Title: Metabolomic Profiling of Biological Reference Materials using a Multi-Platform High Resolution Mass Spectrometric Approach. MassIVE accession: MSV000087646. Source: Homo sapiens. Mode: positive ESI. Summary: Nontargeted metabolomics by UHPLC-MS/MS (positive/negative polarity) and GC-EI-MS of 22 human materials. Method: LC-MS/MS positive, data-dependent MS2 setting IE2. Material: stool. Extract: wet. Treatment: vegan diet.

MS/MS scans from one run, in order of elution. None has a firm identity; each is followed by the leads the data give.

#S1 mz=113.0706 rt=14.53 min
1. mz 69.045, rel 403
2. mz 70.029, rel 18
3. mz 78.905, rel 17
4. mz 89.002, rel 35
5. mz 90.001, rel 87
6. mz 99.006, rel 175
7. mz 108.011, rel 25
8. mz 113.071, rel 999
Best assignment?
Ion C5H9N2O+, likely [M+H]+ of C5H8N2O; structure open.
Peaks: 113.071: C5H9N2O+ precursor; 70.029: C3H4NO+ loss of C2H5N; 69.045: C3H5N2+ loss of C2H4O
Structure candidates for C5H8N2O [M+H]+, most likely first: OCCn1ccnc1, p=0.45; none of these, p=0.55

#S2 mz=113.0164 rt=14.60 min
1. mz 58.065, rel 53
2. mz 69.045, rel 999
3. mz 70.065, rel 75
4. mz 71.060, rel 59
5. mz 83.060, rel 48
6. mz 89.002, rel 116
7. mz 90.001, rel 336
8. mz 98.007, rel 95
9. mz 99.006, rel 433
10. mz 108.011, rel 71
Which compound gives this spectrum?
Unassigned.

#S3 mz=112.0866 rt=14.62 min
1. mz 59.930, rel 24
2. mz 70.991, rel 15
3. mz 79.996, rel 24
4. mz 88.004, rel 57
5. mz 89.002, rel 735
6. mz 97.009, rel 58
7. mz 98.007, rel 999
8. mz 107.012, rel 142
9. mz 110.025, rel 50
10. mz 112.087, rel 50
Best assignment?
The ion is C5H10N3+. This scan alone may not settle the call. Some main peaks are unassigned, so the spectrum may be mixed.

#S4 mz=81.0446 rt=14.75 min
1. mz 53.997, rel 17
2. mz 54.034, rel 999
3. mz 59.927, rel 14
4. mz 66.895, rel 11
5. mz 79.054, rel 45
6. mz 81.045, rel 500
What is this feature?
Candidate ion formulas, none certain: C4H5N2+ 0.77. The first would be C4H4N2 as [M+H]+. Precursor loses HCN to 54.034. Fragments with one fitting formula: 54.034 C3H4N+.

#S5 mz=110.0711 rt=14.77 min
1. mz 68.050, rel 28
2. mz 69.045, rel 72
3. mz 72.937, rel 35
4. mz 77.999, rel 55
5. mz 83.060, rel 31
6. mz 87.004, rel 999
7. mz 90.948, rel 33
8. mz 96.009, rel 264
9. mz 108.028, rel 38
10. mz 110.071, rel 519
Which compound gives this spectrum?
Best ion formula, uncertain: C5H8N3+. This scan alone may not settle the call. Some main peaks are unassigned, so the spectrum may be mixed.

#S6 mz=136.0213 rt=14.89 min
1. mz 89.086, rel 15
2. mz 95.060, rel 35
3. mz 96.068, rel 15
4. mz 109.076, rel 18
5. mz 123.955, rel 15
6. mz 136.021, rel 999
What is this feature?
Best ion formula, uncertain: C7H6NS+.

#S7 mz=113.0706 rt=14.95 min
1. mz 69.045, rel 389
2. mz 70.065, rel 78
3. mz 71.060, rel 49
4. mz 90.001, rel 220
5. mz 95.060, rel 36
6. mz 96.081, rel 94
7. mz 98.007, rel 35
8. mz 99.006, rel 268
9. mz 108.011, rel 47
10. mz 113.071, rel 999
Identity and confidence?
Ion C5H9N2O+, likely [M+H]+ of C5H8N2O; structure open.

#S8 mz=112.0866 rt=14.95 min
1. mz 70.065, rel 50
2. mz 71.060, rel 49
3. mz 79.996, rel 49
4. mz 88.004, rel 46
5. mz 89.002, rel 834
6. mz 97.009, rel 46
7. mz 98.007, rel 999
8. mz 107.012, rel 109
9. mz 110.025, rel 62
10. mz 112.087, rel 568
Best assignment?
Ion C5H10N3+, likely [M+H]+ of C5H9N3; structure open. Some main peaks are unassigned, so the spectrum may be mixed.

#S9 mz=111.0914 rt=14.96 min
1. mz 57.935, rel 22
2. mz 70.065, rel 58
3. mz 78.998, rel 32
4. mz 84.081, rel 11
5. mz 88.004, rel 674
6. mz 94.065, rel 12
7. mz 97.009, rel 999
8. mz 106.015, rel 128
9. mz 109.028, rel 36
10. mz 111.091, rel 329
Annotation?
The ion is C6H11N2+. This scan alone may not settle the call. Some main peaks are unassigned, so the spectrum may be mixed.

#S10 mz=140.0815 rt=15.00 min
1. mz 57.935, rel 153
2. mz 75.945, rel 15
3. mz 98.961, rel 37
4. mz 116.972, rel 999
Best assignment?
Ion C6H10N3O+, likely [M+H]+ of C6H9N3O; structure open. Some main peaks are unassigned, so the spectrum may be mixed.

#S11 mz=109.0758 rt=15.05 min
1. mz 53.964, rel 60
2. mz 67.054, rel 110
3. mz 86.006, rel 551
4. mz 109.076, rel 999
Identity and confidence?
Ion C6H9N2+, likely [M+H]+ of C6H8N2; structure open.

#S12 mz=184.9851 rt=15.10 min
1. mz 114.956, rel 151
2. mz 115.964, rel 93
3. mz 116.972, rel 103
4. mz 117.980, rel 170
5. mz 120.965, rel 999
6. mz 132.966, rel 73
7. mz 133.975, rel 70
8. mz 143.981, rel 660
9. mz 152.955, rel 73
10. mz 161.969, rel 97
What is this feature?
Likely inorganic or metal-containing ion.

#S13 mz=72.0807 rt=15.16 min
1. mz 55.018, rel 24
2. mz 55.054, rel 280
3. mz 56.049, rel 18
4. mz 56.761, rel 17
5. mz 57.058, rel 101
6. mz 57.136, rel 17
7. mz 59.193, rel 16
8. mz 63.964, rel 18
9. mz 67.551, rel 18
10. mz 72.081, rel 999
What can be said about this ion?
Ion C4H10N+, likely [M+H]+ of C4H9N; structure open.
Peaks: 72.081: C4H10N+ precursor; 56.049: C3H6N+ loss of CH4; 55.054: C4H7+ loss of NH3
Structure candidates, most likely first: Pyrrolidine, C1CCNC1 as [M+H]+, p=0.37; 1-amino-2-methylpropan-2-ol, CC(C)(O)CN as [M+H-H2O]+, p=0.05; none of these, p=0.58

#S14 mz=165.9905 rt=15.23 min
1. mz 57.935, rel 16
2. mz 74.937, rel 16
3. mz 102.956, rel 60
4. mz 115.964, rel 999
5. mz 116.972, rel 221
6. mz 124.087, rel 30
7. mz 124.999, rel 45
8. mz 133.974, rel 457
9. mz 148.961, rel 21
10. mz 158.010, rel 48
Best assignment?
Likely inorganic or metal-containing ion.

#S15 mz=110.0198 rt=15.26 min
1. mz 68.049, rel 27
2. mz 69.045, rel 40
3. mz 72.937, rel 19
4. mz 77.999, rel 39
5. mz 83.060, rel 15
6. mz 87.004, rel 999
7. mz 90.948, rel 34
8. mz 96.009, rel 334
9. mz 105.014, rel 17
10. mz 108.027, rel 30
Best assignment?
Probably not a sample metabolite as such: magnesium adduct ion, MgC2H4N3O+.
